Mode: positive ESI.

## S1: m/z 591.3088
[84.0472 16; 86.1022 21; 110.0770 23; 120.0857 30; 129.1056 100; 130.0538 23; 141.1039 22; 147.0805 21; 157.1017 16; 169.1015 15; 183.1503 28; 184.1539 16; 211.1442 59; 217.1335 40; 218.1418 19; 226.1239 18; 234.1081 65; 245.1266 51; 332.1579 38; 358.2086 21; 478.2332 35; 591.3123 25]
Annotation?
Ion formula probably C28H43N6O8+. It comes off at 3.4 min.
Annotated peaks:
  591.3123 = C28H43N6O8+ (precursor)
  478.2332 = C27H32N3O5+
  358.2086 = C15H28N5O5+
  332.1579 = C12H22N5O6+
  234.1081 = C8H16N3O5+
  226.1239 = C15H16NO+
  218.1418 = C13H18N2O+•
  217.1335 = C13H17N2O+
  211.1442 = C11H19N2O2+
  183.1503 = C10H19N2O+
  169.1015 = C13H13+
  157.1017 = C12H13+
  147.0805 = C10H11O+
Candidates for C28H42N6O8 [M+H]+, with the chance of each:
  CCC(C)C(N)C(=O)N1CCCC1C(=O)NC(Cc1ccccc1)C(=O)NC(CO)C(=O)NC(CCC(N)=O)C(=O)O (in silico) (12%)
  not listed (88%)

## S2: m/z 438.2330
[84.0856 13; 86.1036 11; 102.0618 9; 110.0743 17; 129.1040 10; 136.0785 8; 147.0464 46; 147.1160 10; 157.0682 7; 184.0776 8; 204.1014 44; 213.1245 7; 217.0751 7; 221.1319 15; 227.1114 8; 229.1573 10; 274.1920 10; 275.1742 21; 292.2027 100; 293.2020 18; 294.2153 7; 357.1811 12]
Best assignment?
[M+H]+ of C25H31N3O4, probably Dicoumaroyl Spermidine, O=C(C=Cc1ccc(O)cc1)NCCCCNCCCNC(=O)C=Cc1ccc(O)cc1. A better scan would help confirm this. It comes off at 3.5 min.
Annotated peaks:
  357.1811 = C20H25N2O4+
  293.2020 = C20H25N2+
  292.2027 = C16H26N3O2+
  274.1920 = C16H24N3O+
  229.1573 = C14H19N3+•
  221.1319 = C17H17+
  213.1245 = C10H17N2O3+
  204.1014 = C12H14NO2+ from *CCCNC(=O)C=Cc1ccc(O)cc1
Candidates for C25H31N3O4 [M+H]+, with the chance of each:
  Dicoumaroyl Spermidine, O=C(C=Cc1ccc(O)cc1)NCCCCNCCCNC(=O)C=Cc1ccc(O)cc1 (75%)
  not listed (25%)

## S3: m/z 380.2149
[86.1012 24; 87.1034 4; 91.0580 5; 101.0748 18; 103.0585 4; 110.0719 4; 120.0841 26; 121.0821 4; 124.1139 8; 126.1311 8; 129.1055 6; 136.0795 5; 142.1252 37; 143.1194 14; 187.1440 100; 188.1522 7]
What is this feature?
C19H30N3O5+; most likely C19H29N3O5 as [M+H]+. No structure assigned. Much of the strong signal is not assigned to this ion. It comes off at 3.5 min.

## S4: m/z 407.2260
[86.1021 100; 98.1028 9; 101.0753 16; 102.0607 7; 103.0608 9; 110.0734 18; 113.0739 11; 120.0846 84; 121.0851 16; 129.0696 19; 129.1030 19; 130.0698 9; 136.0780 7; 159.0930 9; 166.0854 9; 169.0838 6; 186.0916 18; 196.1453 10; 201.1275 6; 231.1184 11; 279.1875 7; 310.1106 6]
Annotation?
Ion formula probably C20H31N4O5+. Much of the strong signal is not assigned to this ion. It comes off at 3.6 min.

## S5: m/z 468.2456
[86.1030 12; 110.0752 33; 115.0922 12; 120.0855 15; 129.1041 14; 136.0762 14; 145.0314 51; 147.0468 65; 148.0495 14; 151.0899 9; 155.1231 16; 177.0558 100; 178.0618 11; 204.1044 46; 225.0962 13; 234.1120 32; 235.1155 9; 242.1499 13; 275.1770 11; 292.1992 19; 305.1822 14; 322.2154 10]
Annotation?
Ion formula C26H34N3O5+; adduct and structure open. A better scan would help confirm this. Much of the strong signal is not assigned to this ion. It comes off at 3.6 min.

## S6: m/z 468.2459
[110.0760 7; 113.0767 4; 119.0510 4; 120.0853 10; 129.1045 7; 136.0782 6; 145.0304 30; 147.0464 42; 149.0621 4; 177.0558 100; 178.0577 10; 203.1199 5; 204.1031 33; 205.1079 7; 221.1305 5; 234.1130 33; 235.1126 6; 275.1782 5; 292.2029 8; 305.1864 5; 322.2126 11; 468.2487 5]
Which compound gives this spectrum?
[M+H]+ of C26H33N3O5; a weak lead is COc1cc(C=CC(=O)NCCCCNCCCNC(=O)C=Cc2ccc(O)cc2)ccc1O or something close to it. A better scan would help confirm this. It comes off at 3.7 min.
Annotated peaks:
  468.2487 = C26H34N3O5+ (precursor)
  322.2126 = C17H28N3O3+
  305.1864 = C17H25N2O3+
  292.2029 = C16H26N3O2+
  235.1126 = C17H15O+
  234.1130 = C13H16NO3+
  204.1031 = C12H14NO2+
  177.0558 = C10H9O3+
Candidates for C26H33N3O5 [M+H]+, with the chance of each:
  COc1cc(C=CC(=O)NCCCCNCCCNC(=O)C=Cc2ccc(O)cc2)ccc1O (7%)
  COc1cc(C=CC(=O)NCCCCN(CCCN)C(=O)C=Cc2ccc(O)cc2)ccc1O (6%)
  COc1cc(C=CC(=O)N(CCCCN)CCCNC(=O)C=Cc2ccc(O)cc2)ccc1O (5%)
  COc1cc(C=CC(=O)N(CCCN)CCCCNC(=O)C=Cc2ccc(O)cc2)ccc1O (4%)
  not listed (78%)

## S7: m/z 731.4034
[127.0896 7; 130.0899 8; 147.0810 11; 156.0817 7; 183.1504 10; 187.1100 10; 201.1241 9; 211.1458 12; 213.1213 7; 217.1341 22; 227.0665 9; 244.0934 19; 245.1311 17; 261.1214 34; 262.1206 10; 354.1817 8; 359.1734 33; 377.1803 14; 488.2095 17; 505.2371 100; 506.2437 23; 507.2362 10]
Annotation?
C35H55N8O9+; most likely C35H54N8O9 as [M+H]+. No structure assigned. Class: Polypeptides. A better scan would help confirm this. It comes off at 3.7 min.
Annotated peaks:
  505.2371 = C18H33N8O9+
  488.2095 = C18H30N7O9+
  354.1817 = C20H24N3O3+
  261.1214 = C10H13N8O+
  227.0665 = C9H11N2O5+
  217.1341 = C13H17N2O+
  201.1241 = C9H17N2O3+
  187.1100 = C11H13N3+•
  183.1504 = C10H19N2O+
  156.0817 = C11H10N+
  147.0810 = C10H11O+

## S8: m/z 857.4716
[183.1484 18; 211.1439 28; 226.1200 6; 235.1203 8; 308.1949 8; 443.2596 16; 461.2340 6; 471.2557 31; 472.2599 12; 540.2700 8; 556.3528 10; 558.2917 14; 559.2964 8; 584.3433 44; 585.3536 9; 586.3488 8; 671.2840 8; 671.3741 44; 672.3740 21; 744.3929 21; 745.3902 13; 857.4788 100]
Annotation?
Ion formula probably C42H65N8O11+. It comes off at 3.8 min.
Annotated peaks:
  857.4788 = C42H65N8O11+ (precursor)
  744.3929 = C36H54N7O10+
  671.2840 = C32H41N5O11+•
  559.2964 = C25H43N4O10+
  540.2700 = C29H38N3O7+
  235.1203 = C11H15N4O2+
  211.1439 = C11H19N2O2+

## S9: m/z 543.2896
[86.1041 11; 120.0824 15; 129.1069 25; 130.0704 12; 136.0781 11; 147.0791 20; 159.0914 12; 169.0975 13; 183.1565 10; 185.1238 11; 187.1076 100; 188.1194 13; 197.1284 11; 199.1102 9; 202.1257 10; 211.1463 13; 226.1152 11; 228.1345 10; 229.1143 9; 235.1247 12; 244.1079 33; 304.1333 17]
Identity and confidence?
By mass alone: 169.0975 C8H13N2O2+, 159.0914 C10H11N2+. It comes off at 3.8 min.

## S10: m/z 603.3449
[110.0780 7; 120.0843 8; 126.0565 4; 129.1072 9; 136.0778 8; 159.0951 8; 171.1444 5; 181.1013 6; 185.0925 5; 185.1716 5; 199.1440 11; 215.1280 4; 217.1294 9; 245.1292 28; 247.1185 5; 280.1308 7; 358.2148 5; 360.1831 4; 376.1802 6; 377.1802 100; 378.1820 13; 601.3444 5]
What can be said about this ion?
C30H47N6O7+; most likely C30H46N6O7 as [M+H]+. No structure assigned. A better scan would help confirm this. It comes off at 3.8 min.
Annotated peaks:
  377.1802 = C13H25N6O7+
  245.1292 = C14H17N2O2+
  217.1294 = C8H17N4O3+
  215.1280 = C11H19O4+
  199.1440 = C10H19N2O2+
  185.0925 = C8H13N2O3+
  181.1013 = C14H13+

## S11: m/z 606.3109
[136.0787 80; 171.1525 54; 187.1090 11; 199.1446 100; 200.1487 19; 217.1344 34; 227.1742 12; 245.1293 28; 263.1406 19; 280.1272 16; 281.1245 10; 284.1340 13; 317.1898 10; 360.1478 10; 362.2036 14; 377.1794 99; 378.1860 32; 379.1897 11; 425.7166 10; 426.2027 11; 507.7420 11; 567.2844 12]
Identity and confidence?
Ion formula probably C29H44N5O9+. A better scan would help confirm this. It comes off at 3.8 min.
Annotated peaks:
  426.2027 = C23H28N3O5+
  378.1860 = C15H28N3O8+
  362.2036 = C14H28N5O6+
  317.1898 = C23H25O+
  284.1340 = C10H22NO8+
  263.1406 = C14H19N2O3+
  245.1293 = C14H17N2O2+
  217.1344 = C13H17N2O+
  199.1446 = C10H19N2O2+

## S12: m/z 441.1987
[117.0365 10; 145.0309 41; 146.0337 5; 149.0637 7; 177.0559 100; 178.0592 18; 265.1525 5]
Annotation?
Ion formula C24H29N2O6+; adduct and structure open. A better scan would help confirm this. It comes off at 4.1 min.

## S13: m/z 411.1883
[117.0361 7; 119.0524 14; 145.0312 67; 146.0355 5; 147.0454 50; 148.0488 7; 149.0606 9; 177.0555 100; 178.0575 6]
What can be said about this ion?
Ion formula C23H27N2O5+; adduct and structure open. A better scan would help confirm this. It comes off at 4.2 min.

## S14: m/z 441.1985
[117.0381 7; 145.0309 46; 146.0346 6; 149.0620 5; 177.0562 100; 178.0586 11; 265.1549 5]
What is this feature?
Ion formula C24H29N2O6+; adduct and structure open. A better scan would help confirm this. It comes off at 4.2 min.

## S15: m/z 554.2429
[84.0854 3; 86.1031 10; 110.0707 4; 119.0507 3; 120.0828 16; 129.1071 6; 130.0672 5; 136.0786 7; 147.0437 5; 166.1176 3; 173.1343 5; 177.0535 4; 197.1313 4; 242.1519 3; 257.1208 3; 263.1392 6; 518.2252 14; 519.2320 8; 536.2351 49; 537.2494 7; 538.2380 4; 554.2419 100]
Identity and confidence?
Candidate ion formulas, none certain: C30H34F2N3O5+ 0.17; C27H35F3N3O6+ 0.11. Losses from the precursor: 2 H2O to 518.2252. By mass alone: 110.0707 C5H8N3+. It comes off at 4.3 min.

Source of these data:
Species: Mus musculus
Mass spectrometer: maXis 4G
Treatment: PLT bile acid gavage
Material: stomach
Extract: methanol-water (7:3)
Study: Bile acids gavage experiment
